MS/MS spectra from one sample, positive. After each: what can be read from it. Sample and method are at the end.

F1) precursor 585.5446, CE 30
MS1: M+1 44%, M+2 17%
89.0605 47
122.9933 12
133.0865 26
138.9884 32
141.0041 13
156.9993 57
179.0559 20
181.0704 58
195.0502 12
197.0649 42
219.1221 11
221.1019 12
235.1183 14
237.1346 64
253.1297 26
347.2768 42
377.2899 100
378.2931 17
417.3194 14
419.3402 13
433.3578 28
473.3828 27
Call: By mass alone: 133.0865 C6H13O3+, 89.0605 C4H9O2+. Possible markers: 133.0865 (polyethylene glycol unit), 89.0605 (polyethylene glycol unit). RT = 1093 s

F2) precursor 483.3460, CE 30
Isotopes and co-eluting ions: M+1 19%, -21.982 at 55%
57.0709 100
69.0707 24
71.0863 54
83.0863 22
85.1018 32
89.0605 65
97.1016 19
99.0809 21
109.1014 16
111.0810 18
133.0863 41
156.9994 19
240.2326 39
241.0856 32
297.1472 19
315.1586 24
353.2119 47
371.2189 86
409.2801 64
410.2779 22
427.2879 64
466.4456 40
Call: By mass alone: 133.0863 C6H13O3+, 111.0810 C7H11O+, 109.1014 C8H13+, 99.0809 C6H11O+, 97.1016 C7H13+, 89.0605 C4H9O2+, 85.1018 C6H13+, 83.0863 C6H11+, 71.0863 C5H11+, 69.0707 C5H9+. Possible markers: 133.0863 (polyethylene glycol unit), 89.0605 (polyethylene glycol unit). RT = 1094 s

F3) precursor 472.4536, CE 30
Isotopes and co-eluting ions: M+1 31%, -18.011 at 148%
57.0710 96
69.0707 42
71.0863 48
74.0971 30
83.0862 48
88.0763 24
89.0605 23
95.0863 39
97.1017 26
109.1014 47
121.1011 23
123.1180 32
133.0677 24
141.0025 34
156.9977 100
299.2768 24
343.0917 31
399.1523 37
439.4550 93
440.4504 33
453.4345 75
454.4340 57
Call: By mass alone: 121.1011 C9H13+, 109.1014 C8H13+, 97.1017 C7H13+, 95.0863 C7H11+, 89.0605 C4H9O2+, 88.0763 C4H10NO+, 83.0862 C6H11+, 74.0971 C4H12N+, 71.0863 C5H11+, 69.0707 C5H9+. Possible markers: 89.0605 (polyethylene glycol unit). RT = 1094 s

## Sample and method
Organism: Homo sapiens
MS platform: Agilent 6545 QTOF
Sample: extract: 80% methanol; material: breast cancer cells; strain: MDA-MB-231; genotype: KDM2B knockdown (shKDM2B); chromatography: Reversed phase; Agilent InfityLab Poroshell 120 SB-C18 (100 x 2.1mm, 2.7um)
Project: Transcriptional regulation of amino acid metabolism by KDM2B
